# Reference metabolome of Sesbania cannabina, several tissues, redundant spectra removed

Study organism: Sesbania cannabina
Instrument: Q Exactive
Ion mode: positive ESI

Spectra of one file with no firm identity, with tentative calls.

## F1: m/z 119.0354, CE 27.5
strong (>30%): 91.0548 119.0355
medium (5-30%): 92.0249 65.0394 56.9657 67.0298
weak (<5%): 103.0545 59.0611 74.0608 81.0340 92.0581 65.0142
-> Best ion formula, uncertain: C5H3N4+. This spectrum alone may not be enough to confirm it. Some main peaks are unassigned, so the spectrum may be mixed.

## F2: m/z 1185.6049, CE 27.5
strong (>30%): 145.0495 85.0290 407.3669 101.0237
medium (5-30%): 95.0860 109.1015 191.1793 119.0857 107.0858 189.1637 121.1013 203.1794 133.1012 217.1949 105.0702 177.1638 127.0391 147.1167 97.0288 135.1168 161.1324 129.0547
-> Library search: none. Formula: undetermined. Low-mass fragments fit 161.1324 C12H17+, 147.1167 C11H15+, 145.0495 C6H9O4+, 135.1168 C10H15+, 133.1012 C10H13+, 129.0547 C6H9O3+, 127.0391 C6H7O3+, 121.1013 C9H13+, 119.0857 C9H11+, 109.1015 C8H13+, 107.0858 C8H11+, 105.0702 C8H9+, 101.0237 C4H5O3+, 97.0288 C5H5O2+, 95.0860 C7H11+, 85.0290 C4H5O2+.

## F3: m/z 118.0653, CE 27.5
strong (>30%): 118.0654 [C8H8N+ precursor] 91.0548 [C7H7+ loss of HCN] 95.0496
medium (5-30%): 53.0394 [C4H5+ loss of C4H3N] 76.9337 59.0612 65.0394 [C5H5+ loss of C3H3N] 105.0452 72.0815
weak (<5%): 94.9440 72.0451 60.0452 58.0659 51.0237 77.0391 56.0503 58.0295 59.9310
-> Best ion formula, uncertain: C8H8N+. This spectrum alone may not be enough to confirm it.

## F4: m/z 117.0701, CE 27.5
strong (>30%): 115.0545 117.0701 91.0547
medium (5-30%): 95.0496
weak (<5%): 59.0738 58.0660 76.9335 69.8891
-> Ion formula C9H9+; adduct and structure open.

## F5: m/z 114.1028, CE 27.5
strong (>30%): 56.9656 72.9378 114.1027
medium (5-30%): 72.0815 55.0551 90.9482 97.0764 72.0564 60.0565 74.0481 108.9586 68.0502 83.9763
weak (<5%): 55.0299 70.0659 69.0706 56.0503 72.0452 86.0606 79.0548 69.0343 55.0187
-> Best ion formula, uncertain: C5H12N3+. This spectrum alone may not be enough to confirm it. Some main peaks are unassigned, so the spectrum may be mixed.

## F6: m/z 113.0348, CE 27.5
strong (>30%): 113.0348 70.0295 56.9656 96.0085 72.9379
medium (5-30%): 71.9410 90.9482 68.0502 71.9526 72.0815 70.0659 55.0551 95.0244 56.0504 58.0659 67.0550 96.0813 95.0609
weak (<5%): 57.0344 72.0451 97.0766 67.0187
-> Likely formula C4H4N2O2 ([M+H]+, ion C4H5N2O2+).

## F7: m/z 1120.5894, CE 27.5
strong (>30%): 439.3568 [C30H47O2+] 85.0290 [C4H5O2+] 191.1793 [C14H23+] 95.0860 [C7H11+] 203.1794 [C15H23+] 129.0547 [C6H9O3+] 201.1637 [C15H21+]
medium (5-30%): 189.1638 [C14H21+] 141.0182 [C6H5O4+] 109.1015 [C8H13+] 121.1013 [C9H13+] 205.1950 [C15H25+] 107.0859 [C8H11+] 149.1325 [C11H17+] 81.0705 [C6H9+] 119.0857 [C9H11+] 147.0651 [C6H11O4+] 135.1168 [C10H15+] 163.0601 [C6H11O5+] 83.0497 [C5H7O+] 133.1012 [C10H13+] 247.1692 [C16H23O2+]
-> [M+NH4]+ of C54H86O23; a weak lead is CC1OC(OC2C(CO)OC(OC(=O)C34CCC(C)(C)CC3C3=CCC5C6(C)CCC(OC7OC(C(=O)O)C(O)C(O)C7OC7OC(CO)C(O)C(O)C7O)C(C)(C)C6CCC5(C)C3(C)CC4)C(O)C2O)C(O)C(O)C1O or something close to it.
Chance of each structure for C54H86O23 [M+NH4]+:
  Cyaonoside A, CC1OC(OC2C(O)C(C(=O)O)OC(OC3CCC4(C)C(CCC5(C)C4CC=C4C6CC(C)(C)CCC6(C(=O)OC6OC(CO)C(O)C(O)C6O)CCC45C)C3(C)C)C2OC2OC(CO)C(O)C(O)C2O)C(O)C(O)C1O 21%
  CC1OC(OC2C(OC3C(OC4CCC5(C)C(CCC6(C)C5CC=C5C7CC(C)(C)CCC7(C(=O)OC7OC(CO)C(O)C(O)C7O)CCC56C)C4(C)C)OC(C(=O)O)C(O)C3O)OC(CO)C(O)C2O)C(O)C(O)C1O 19%
  CC1OC(OC2C(O)C(CO)OC(OC3C(OC4CCC5(C)C(CCC6(C)C5CC=C5C7CC(C)(C)CCC7(C(=O)OC7OC(CO)C(O)C(O)C7O)CCC56C)C4(C)C)OC(C(=O)O)C(O)C3O)C2O)C(O)C(O)C1O 9%
  CC1OC(OC2C(CO)OC(OC(=O)C34CCC(C)(C)CC3C3=CCC5C6(C)CCC(OC7OC(C(=O)O)C(O)C(O)C7OC7OC(CO)C(O)C(O)C7O)C(C)(C)C6CCC5(C)C3(C)CC4)C(O)C2O)C(O)C(O)C1O 6%
  not listed 45%

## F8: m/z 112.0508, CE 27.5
strong (>30%): 112.0509 [C4H6N3O+ precursor] 95.0245 [C4H3N2O+ loss of NH3]
medium (5-30%): 70.0295 [C3H4NO+ loss of CH2N2] 69.0455 [C3H5N2+ loss of HNCO] 56.9656 96.0086 70.0659 94.0406 [C4H4N3+ loss of H2O]
weak (<5%): 71.9410 68.0139 [C3H2NO+ loss of CH4N2] 67.0300 [C3H3N2+ loss of CH3NO] 84.0815 71.9525 95.0609 71.0247 100.0250
-> Likely Cytosine, N=c1ccnc(O)[nH]1 (C4H5N3O, [M+H]+). Likely class: Diazines.
Chance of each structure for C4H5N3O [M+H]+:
  Cytosine, N=c1ccnc(O)[nH]1 70%
  Isocytosine, Nc1nc(=O)cc[nH]1 4%
  not listed 26%

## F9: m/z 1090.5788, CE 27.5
strong (>30%): 439.3568 [C30H47O2+] 85.0290 [C4H5O2+] 191.1793 [C14H23+] 95.0860 [C7H11+] 203.1794 [C15H23+] 201.1637 [C15H21+]
medium (5-30%): 205.1950 [C15H25+] 189.1636 [C14H21+] 121.1013 [C9H13+] 107.0859 [C8H11+] 109.1015 [C8H13+] 81.0705 [C6H9+] 149.1326 [C11H17+] 119.0857 [C9H11+] 247.1692 [C16H23O2+] 135.1168 [C10H15+] 129.0548 [C6H9O3+] 97.0288 [C5H5O2+] 93.0703 [C7H9+] 133.1012 [C10H13+] 123.1169 [C9H15+] 141.0182 [C6H5O4+]
-> [M+NH4]+ of C53H84O22; a weak lead is Molluscicidal agent-1, CC1OC(OC2C(O)C(C(=O)O)OC(OC3CCC4(C)C(CCC5(C)C4CC=C4C6CC(C)(C)CCC6(C(=O)OC6OC(CO)C(O)C(O)C6O)CCC45C)C3(C)C)C2OC2OCC(O)C(O)C2O)C(O)C(O)C1O or something close to it.

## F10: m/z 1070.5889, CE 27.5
strong (>30%): 407.3667 [C30H47+] 85.0290 [C4H5O2+] 127.0390 [C6H7O3+]
medium (5-30%): 145.0494 [C6H9O4+] 95.0860 [C7H11+] 109.1014 [C8H13+] 129.0546 [C6H9O3+] 107.0858 [C8H11+] 121.1013 [C9H13+] 141.0181 [C6H5O4+] 81.0705 [C6H9+] 119.0857 [C9H11+] 203.1793 [C15H23+] 217.1949 [C16H25+] 101.0237 [C4H5O3+] 147.0650 [C6H11O4+] 133.1011 [C10H13+] 135.1168 [C10H15+] 191.1793 [C14H23+] 105.0702 [C8H9+] 189.1636 [C14H21+] 163.0601 [C6H11O5+]
-> Likely formula C54H84O20 ([M+NH4]+, ion C54H88NO20+).

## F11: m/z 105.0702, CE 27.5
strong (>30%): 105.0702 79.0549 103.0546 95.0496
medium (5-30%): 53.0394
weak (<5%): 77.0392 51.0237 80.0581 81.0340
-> Ion formula C8H9+; adduct and structure open.

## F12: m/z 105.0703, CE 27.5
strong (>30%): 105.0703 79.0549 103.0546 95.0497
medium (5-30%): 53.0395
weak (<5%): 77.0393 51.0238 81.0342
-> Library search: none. Formula: undetermined. Low-mass fragments fit 103.0546 C8H7+.

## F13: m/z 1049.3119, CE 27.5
strong (>30%): 287.0547 [C15H11O6+] 147.0439 [C9H7O2+]
medium (5-30%): 449.1076 [C21H21O11+] 119.0493 [C8H7O+] 85.0290 [C4H5O2+]
weak (<5%): 91.0547 [C7H7+] 129.0547 288.0580 309.0967 165.0547 153.0181
-> [M+H]+ of C48H56O26; a weak lead is CC1OC(Oc2cc(O)c3c(=O)c(OC4OC(C)C(O)C(OC5OC(COC(=O)C=Cc6ccc(O)cc6)C(O)C(O)C5O)C4OC4OC(CO)C(O)C(O)C4O)c(-c4ccc(O)cc4)oc3c2)C(O)C(O)C1O or something close to it.

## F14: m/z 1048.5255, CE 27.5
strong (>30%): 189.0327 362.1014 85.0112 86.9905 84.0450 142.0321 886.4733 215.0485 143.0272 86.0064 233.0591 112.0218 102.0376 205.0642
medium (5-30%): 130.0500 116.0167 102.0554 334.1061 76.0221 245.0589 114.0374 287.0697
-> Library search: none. Formula: undetermined. Precursor loses C6H10O5 to 886.4733. Low-mass fragments fit 130.0500 C5H8NO3+, 102.0554 C4H8NO2+, 84.0450 C4H6NO+. Possible markers: 84.0450 (glutamate or glutamine fragment).

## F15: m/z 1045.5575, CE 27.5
strong (>30%): 423.3618 [C30H47O+] 85.0290 [C4H5O2+] 95.0860 [C7H11+]
medium (5-30%): 141.0182 [C6H5O4+] 405.3513 [C30H45+] 107.0859 [C8H11+] 109.1015 [C8H13+] 121.1013 [C9H13+] 119.0857 [C9H11+] 203.1794 [C15H23+] 133.1012 [C10H13+] 201.1637 [C15H21+] 81.0705 [C6H9+] 105.0702 [C8H9+] 147.1167 [C11H15+] 161.1325 [C12H17+] 93.0704 [C7H9+] 217.1949 [C16H25+] 135.1168 [C10H15+] 189.1637 [C14H21+] 177.1638 [C13H21+] 159.1169 [C12H15+]
-> Likely formula C52H84O21 ([M+H]+, ion C52H85O21+).

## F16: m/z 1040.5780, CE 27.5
strong (>30%): 407.3669 [C30H47+] 85.0290 [C4H5O2+] 127.0391 [C6H7O3+] 95.0860 [C7H11+]
medium (5-30%): 145.0495 [C6H9O4+] 109.1015 [C8H13+] 107.0858 [C8H11+] 129.0547 [C6H9O3+] 81.0705 [C6H9+] 121.1013 [C9H13+] 191.1793 [C14H23+] 101.0237 [C4H5O3+] 97.0288 [C5H5O2+] 119.0856 [C9H11+] 133.1012 [C10H13+] 177.1637 [C13H21+] 203.1792 [C15H23+] 115.0392 [C5H7O3+] 189.1637 [C14H21+] 217.1949 [C16H25+] 135.1168 [C10H15+] 141.0182 [C6H5O4+]
-> Best ion formula, uncertain: C53H86NO19+.

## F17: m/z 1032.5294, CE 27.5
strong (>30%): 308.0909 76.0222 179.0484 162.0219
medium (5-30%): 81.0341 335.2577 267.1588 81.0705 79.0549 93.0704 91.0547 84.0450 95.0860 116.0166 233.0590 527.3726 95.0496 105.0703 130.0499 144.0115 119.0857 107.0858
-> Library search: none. Formula: undetermined. Low-mass fragments fit 130.0499 C5H8NO3+, 119.0857 C9H11+, 107.0858 C8H11+, 105.0703 C8H9+, 95.0860 C7H11+, 95.0496 C6H7O+, 93.0704 C7H9+, 91.0547 C7H7+, 84.0450 C4H6NO+. Possible markers: 91.0547 (benzyl or tropylium), 84.0450 (glutamate or glutamine fragment).

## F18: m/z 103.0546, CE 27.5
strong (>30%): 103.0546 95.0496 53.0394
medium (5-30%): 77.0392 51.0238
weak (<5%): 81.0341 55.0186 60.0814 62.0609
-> Best ion formula, uncertain: C8H7+. This spectrum alone may not be enough to confirm it.

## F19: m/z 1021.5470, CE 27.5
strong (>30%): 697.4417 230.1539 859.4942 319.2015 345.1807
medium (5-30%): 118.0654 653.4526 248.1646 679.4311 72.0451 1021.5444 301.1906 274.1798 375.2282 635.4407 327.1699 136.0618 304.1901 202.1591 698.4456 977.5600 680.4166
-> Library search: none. Formula: undetermined. Precursor loses C6H10O5 to 859.4942, C12H20O10 to 697.4417. Low-mass fragments fit 136.0618 C5H6N5+, 118.0654 C8H8N+.

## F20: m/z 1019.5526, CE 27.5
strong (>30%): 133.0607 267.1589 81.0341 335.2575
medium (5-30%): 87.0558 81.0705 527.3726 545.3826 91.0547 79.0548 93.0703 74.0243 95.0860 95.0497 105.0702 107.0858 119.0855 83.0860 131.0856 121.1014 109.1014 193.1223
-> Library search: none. Formula: undetermined. Low-mass fragments fit 131.0856 C10H11+, 121.1014 C9H13+, 119.0855 C9H11+, 109.1014 C8H13+, 107.0858 C8H11+, 105.0702 C8H9+, 95.0860 C7H11+, 95.0497 C6H7O+, 93.0703 C7H9+, 91.0547 C7H7+, 87.0558 C3H7N2O+, 83.0860 C6H11+, 81.0705 C6H9+, 81.0341 C5H5O+. Possible markers: 91.0547 (benzyl or tropylium).

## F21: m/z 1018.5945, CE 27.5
strong (>30%): 81.0705 [C6H9+] 93.0704 [C7H9+] 79.0549 [C6H7+] 275.2005 [C18H27O2+] 91.0547 [C7H7+] 105.0703 [C8H9+] 349.2371 [C21H33O4+] 543.3676 107.0858 [C8H11+] 95.0860 [C7H11+] 119.0857 [C9H11+] 133.1012 [C10H13+] 131.0856 [C10H11+] 227.1275 [C12H19O4+] 145.1012 [C11H13+] 269.1747 [C15H25O4+]
medium (5-30%): 117.0701 [C9H9+] 149.0962 [C10H13O+] 97.0652 [C6H9O+] 623.4305 95.0496 [C6H7O+] 121.1013 [C9H13+]
-> Best ion formula, uncertain: C51H88NO19+.

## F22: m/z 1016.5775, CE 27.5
strong (>30%): 291.1950 [C18H27O3+] 365.2321 [C21H33O5+] 639.4250 [C39H59O7+] 559.3625 [C33H51O7+] 81.0704 [C6H9+] 79.0548 [C6H7+] 93.0703 [C7H9+]
medium (5-30%): 91.0547 [C7H7+] 275.2001 [C18H27O2+] 105.0702 [C8H9+] 107.0857 [C8H11+] 349.2368 [C21H33O4+] 227.1274 [C12H19O4+] 119.0857 [C9H11+] 95.0860 [C7H11+] 97.1016 [C7H13+] 223.1324 [C13H19O3+] 131.0854 [C10H11+] 145.1010 [C11H13+] 273.1838 133.1011 [C10H13+] 95.0496 [C6H7O+]
-> Best ion formula, uncertain: C51H86NO19+.
